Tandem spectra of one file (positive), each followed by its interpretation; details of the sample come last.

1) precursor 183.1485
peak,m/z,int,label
1,183.1487,1000,C10H19N2O+ (precursor)
2,181.1330,521,
3,166.1461,139,
4,165.1376,91,C10H17N2+ loss of H2O
5,164.1300,177,
6,163.1226,68,
7,151.1223,144,C9H15N2+ loss of CH4O
8,149.1070,336,C9H13N2+ loss of CH6O
9,123.0913,441,C7H11N2+ loss of C3H8O
10,122.0818,79,
11,121.0756,401,C7H9N2+ loss of C3H10O
12,113.1069,67,C6H13N2+ loss of C4H6O
13,111.0913,100,C6H11N2+ loss of C4H8O
14,109.0759,210,C6H9N2+ loss of C4H10O
15,108.0677,115,
16,107.0602,69,
17,106.0648,61,C7H8N+ loss of C3H11NO
18,96.0676,122,
19,95.0602,275,C5H7N2+ loss of C5H12O
20,82.0645,70,C5H8N+
21,80.0491,76,C5H6N+
22,69.0445,127,C3H5N2+
ID: Ion formula C10H19N2O+; adduct and structure open. (p = 0.99). It comes off at 267 s.

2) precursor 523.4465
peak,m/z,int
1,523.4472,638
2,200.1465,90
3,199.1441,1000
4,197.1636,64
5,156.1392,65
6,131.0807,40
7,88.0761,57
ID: Candidate ion formulas, none certain: C31H59N2O4+, score 0.68. If C31H59N2O4+: fragment formulas: 199.1441 C10H19N2O2+, 197.1636 C11H21N2O+, 156.1392 C9H18NO+, 131.0807 C5H11N2O2+, 88.0761 C4H10NO+. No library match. It comes off at 1158 s.

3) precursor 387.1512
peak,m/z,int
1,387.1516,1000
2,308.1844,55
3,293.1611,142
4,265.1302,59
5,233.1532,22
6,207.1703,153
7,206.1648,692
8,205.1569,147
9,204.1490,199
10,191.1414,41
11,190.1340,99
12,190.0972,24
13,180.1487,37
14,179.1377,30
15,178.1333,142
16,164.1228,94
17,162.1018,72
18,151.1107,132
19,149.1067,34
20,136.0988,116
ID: Candidate ion formulas, none certain: C15H23N4O8+, score 0.09. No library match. It comes off at 512 s.

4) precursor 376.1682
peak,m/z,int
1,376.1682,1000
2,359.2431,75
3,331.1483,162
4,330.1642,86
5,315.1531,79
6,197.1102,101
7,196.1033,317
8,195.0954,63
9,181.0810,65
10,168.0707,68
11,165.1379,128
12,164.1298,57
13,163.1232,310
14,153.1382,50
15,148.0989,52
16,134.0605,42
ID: Neutral losses: CH3NO to 331.1483, CH2O2 to 330.1642. Candidate ion formulas, none certain: C19H26N3O3S+, score 0.82. The first would be C19H25N3O3S as [M+H]+. If C19H26N3O3S+: fragment formulas: 331.1483 C18H23N2O2S+, 330.1642 C18H24N3OS+, 315.1531 C18H23N2OS+, 197.1102 C10H17N2S+, 195.0954 C10H15N2S+, 165.1379 C10H17N2+, 163.1232 C10H15N2+, 153.1382 C9H17N2+, 134.0605 C8H8NO+. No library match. It comes off at 398 s.

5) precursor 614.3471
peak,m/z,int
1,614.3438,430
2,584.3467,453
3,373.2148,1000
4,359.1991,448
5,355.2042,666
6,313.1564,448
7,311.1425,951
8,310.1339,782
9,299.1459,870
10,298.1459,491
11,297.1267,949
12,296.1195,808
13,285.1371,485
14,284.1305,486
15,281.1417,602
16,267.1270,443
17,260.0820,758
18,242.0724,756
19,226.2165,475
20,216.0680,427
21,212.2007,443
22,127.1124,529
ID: Candidate ion formulas, none certain: C38H48NO6+, score 0.21; C31H53NO9P+, score 0.10. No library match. It comes off at 1098 s.

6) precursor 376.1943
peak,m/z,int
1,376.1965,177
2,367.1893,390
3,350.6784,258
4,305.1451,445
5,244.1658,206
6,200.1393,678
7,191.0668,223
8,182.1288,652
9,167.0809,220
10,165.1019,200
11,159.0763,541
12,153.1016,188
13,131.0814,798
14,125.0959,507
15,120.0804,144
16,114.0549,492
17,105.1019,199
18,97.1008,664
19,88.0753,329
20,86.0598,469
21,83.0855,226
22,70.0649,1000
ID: Fragments with one fitting formula: 114.0549 C5H8NO2+, 105.1019 C4H13N2O+, 97.1008 C7H13+, 88.0753 C4H10NO+, 86.0598 C4H8NO+, 83.0855 C6H11+, 70.0649 C4H8N+. Possible markers: 70.0649 (proline immonium). Formula: undetermined. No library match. It comes off at 282 s.

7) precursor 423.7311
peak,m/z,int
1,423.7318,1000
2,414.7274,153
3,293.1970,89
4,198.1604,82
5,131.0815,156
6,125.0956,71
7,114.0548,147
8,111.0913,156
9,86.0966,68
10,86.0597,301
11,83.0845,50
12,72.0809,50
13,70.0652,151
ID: Fragments with one fitting formula: 114.0548 C5H8NO2+, 111.0913 C6H11N2+, 86.0966 C5H12N+, 86.0597 C4H8NO+, 83.0845 C6H11+, 72.0809 C4H10N+, 70.0652 C4H8N+. Possible markers: 86.0966 (leucine or isoleucine immonium), 70.0652 (proline immonium). Formula: undetermined. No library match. It comes off at 300 s.

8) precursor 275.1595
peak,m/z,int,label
1,275.1602,169,C12H23N2O5+ (precursor)
2,259.1731,92,
3,258.1701,1000,
4,212.1641,114,
5,178.0884,74,
6,177.0865,778,C6H13N2O4+ loss of C6H10O
7,160.0601,165,C6H10NO4+
8,159.0760,571,C6H11N2O3+
9,134.0808,596,C5H12NO3+
10,131.0813,603,C5H11N2O2+
11,117.0541,85,C5H9O3+
12,116.0703,194,C5H10NO2+
13,114.0545,897,C5H8NO2+
14,113.0716,79,C5H9N2O+
15,99.0799,128,C6H11O+
16,98.0604,78,C5H8NO+
17,97.1018,87,C7H13+
18,88.0754,80,C4H10NO+
19,86.0601,313,C4H8NO+
20,71.0489,233,C4H7O+
21,70.0648,261,C4H8N+
22,68.0494,127,C4H6N+
ID: Likely formula C12H22N2O5 ([M+H]+, ion C12H23N2O5+). Likely class: Carboxylic acids and derivatives. (p = 0.92). It comes off at 299 s.

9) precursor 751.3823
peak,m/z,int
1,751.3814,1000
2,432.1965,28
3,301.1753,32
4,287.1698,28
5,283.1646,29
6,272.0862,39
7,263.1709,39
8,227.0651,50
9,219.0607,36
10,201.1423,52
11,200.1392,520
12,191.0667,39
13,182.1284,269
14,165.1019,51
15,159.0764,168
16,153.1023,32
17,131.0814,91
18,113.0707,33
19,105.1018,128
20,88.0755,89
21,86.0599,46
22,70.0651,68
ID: Fragments with one fitting formula: 113.0707 C5H9N2O+, 105.1018 C4H13N2O+, 88.0755 C4H10NO+, 86.0599 C4H8NO+, 70.0651 C4H8N+. Formula: undetermined. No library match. It comes off at 259 s.

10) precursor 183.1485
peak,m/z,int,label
1,183.1484,827,C10H19N2O+ (precursor)
2,181.1331,1000,
3,166.1454,146,
4,165.1361,105,
5,164.1299,306,
6,163.1221,137,
7,151.1232,123,C9H15N2+ loss of CH4O
8,151.0863,107,
9,150.1105,82,
10,149.1069,611,C9H13N2+ loss of CH6O
11,136.0989,53,
12,134.0835,59,
13,133.0758,68,
14,124.0971,66,
15,123.0919,341,C7H11N2+ loss of C3H8O
16,121.0754,107,C7H9N2+ loss of C3H10O
17,111.0908,90,C6H11N2+ loss of C4H8O
18,109.0757,168,C6H9N2+ loss of C4H10O
19,108.0680,98,
20,96.0676,130,
21,95.0602,165,C5H7N2+ loss of C5H12O
22,69.0444,94,C3H5N2+
ID: Ion formula C10H19N2O+; adduct and structure open. (p = 0.99). It comes off at 316 s.

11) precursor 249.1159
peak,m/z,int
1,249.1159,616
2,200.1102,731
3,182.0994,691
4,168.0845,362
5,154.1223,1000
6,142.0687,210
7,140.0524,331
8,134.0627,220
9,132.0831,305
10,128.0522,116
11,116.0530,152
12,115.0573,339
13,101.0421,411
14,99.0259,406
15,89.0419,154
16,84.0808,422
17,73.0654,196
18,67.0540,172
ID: Candidate ion formulas, none certain: C12H17N4S+, score 0.84. If C12H17N4S+: fragments: 182.0994 C10H16NS+, 168.0845 C9H14NS+, 142.0687 C7H12NS+, 140.0524 C7H10NS+, 132.0831 C6H14NS+, 128.0522 C6H10NS+, 116.0530 C5H10NS+, 115.0573 C6H11S+, 101.0421 C5H9S+, 99.0259 C5H7S+, 89.0419 C4H9S+, 84.0808 C5H10N+, 67.0540 C5H7+. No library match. It comes off at 544 s.

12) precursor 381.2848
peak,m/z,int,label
1,381.2843,167,C20H37N4O3+ (precursor)
2,363.2770,84,C20H35N4O2+ loss of H2O
3,318.2539,103,C19H32N3O+ loss of CH5NO2
4,294.2191,135,
5,282.2168,99,C15H28N3O2+ loss of C5H9NO
6,264.2072,241,C15H26N3O+
7,240.1713,378,C12H22N3O2+
8,231.1861,131,C15H23N2+
9,223.1639,68,
10,222.1601,300,C12H20N3O+
11,199.1449,269,C10H19N2O2+
12,195.1486,213,C11H19N2O+
13,194.1653,125,C11H20N3+
14,189.1379,83,C12H17N2+
15,178.1447,222,
16,177.1389,562,C11H17N2+
17,139.0867,121,C7H11N2O+
18,124.0965,121,
19,123.0915,1000,C7H11N2+
20,86.0594,94,C4H8NO+
21,72.0810,152,C4H10N+
22,70.0652,71,C4H8N+
ID: Ion formula probably C20H37N4O3+. (p = 0.53). It comes off at 350 s.

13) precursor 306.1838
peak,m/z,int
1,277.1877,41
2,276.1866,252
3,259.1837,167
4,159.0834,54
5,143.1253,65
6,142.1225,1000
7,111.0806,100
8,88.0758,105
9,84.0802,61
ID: Candidate ion formulas, none certain: C21H24NO+, score 0.81; C13H28N3O3S+, score 0.11. The first would be C21H23NO as [M+H]+. If C21H24NO+: fragment formulas: 142.1225 C8H16NO+, 111.0806 C7H11O+, 88.0758 C4H10NO+, 84.0802 C5H10N+. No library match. It comes off at 482 s.

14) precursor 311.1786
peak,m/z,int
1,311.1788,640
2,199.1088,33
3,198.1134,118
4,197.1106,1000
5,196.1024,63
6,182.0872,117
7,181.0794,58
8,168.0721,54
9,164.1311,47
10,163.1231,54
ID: Candidate ion formulas, none certain: C16H27N2O2S+, score 0.14. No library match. It comes off at 722 s.

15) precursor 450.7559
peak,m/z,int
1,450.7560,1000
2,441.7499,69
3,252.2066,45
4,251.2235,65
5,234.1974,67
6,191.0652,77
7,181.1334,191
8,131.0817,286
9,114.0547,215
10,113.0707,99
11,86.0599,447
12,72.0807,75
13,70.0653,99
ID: Fragments with one fitting formula: 114.0547 C5H8NO2+, 113.0707 C5H9N2O+, 86.0599 C4H8NO+, 72.0807 C4H10N+, 70.0653 C4H8N+. Possible markers: 70.0653 (proline immonium). Formula: undetermined. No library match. It comes off at 426 s.

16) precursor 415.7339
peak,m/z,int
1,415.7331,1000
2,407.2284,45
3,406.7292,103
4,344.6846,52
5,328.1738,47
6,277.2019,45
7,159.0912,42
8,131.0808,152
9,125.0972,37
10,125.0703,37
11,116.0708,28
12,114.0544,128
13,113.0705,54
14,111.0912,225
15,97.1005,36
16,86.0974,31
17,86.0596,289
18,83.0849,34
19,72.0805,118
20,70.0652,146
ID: Fragments with one fitting formula: 131.0808 C5H11N2O2+, 125.0972 C8H13O+, 116.0708 C5H10NO2+, 97.1005 C7H13+, 86.0974 C5H12N+, 86.0596 C4H8NO+, 83.0849 C6H11+, 72.0805 C4H10N+, 70.0652 C4H8N+. Possible markers: 70.0652 (proline immonium). Formula: undetermined. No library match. It comes off at 314 s.

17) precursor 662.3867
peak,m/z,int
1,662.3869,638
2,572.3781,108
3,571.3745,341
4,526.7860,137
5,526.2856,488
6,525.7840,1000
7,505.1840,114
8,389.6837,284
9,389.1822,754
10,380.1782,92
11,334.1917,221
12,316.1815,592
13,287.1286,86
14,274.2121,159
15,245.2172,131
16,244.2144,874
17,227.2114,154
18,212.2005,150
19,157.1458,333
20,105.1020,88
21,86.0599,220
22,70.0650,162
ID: Fragments with one fitting formula: 105.1020 C4H13N2O+, 86.0599 C4H8NO+, 70.0650 C4H8N+. Possible markers: 70.0650 (proline immonium). Formula: undetermined. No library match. It comes off at 635 s.

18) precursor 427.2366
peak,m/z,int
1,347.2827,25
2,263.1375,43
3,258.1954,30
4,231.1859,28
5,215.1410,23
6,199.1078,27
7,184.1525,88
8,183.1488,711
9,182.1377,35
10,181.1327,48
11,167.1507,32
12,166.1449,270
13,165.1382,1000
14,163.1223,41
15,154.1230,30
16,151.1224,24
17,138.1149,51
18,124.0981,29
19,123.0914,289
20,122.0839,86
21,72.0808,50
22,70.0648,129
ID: Fragments with one fitting formula: 123.0914 C7H11N2+, 72.0808 C4H10N+, 70.0648 C4H8N+. Formula: undetermined. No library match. It comes off at 382 s.

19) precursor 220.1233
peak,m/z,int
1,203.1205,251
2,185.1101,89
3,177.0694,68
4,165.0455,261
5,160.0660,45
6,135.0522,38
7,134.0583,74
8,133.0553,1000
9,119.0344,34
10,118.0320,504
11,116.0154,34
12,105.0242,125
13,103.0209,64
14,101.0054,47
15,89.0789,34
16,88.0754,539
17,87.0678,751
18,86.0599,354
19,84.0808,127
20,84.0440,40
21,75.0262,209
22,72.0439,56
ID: Formula: undetermined. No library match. It comes off at 262 s.

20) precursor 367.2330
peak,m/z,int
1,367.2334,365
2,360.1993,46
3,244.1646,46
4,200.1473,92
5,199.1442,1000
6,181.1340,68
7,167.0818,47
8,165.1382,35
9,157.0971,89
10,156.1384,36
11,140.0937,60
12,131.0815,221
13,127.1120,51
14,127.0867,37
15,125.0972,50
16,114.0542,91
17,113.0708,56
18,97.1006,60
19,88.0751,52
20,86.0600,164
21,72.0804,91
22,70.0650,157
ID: Fragments with one fitting formula: 125.0972 C8H13O+, 113.0708 C5H9N2O+, 97.1006 C7H13+, 88.0751 C4H10NO+, 86.0600 C4H8NO+, 72.0804 C4H10N+, 70.0650 C4H8N+. Possible markers: 70.0650 (proline immonium). Candidate ion formulas, none certain: C18H31N4O4+, score 0.19. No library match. It comes off at 304 s.

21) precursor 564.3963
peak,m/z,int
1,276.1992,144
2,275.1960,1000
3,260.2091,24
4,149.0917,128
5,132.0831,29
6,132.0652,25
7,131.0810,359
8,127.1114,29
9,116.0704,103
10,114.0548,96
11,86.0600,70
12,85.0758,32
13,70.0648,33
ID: Fragments with one fitting formula: 131.0810 C5H11N2O2+, 116.0704 C5H10NO2+, 114.0548 C5H8NO2+, 86.0600 C4H8NO+. Formula: undetermined. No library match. It comes off at 353 s.

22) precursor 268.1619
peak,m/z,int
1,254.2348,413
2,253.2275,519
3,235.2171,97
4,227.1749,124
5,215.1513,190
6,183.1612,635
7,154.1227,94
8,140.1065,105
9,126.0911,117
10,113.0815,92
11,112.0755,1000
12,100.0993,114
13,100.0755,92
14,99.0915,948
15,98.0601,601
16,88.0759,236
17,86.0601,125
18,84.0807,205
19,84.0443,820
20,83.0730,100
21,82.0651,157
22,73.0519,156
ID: Fragments with one fitting formula: 99.0915 C5H11N2+, 88.0759 C4H10NO+, 86.0601 C4H8NO+, 84.0807 C5H10N+, 84.0443 C4H6NO+, 82.0651 C5H8N+. Possible markers: 84.0807 (lysine or pipecolate immonium), 84.0443 (glutamate or glutamine fragment). Formula: undetermined. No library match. It comes off at 649 s.

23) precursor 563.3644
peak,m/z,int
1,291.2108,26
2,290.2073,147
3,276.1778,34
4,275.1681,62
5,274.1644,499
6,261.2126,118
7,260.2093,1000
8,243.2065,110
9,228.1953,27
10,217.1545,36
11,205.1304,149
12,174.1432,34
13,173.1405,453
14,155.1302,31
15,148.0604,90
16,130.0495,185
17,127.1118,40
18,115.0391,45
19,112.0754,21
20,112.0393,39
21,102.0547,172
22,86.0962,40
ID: Fragments with one fitting formula: 130.0495 C5H8NO3+, 102.0547 C4H8NO2+. Formula: undetermined. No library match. It comes off at 419 s.

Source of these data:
Sample origin: Burkholderia cenocepacia
Mass spectrometer: impact II
This injection: extract: C18 SPE; medium: M9 minimal medium; strain: K56-2; method: positive mode, impact II; genotype: wild type
Study: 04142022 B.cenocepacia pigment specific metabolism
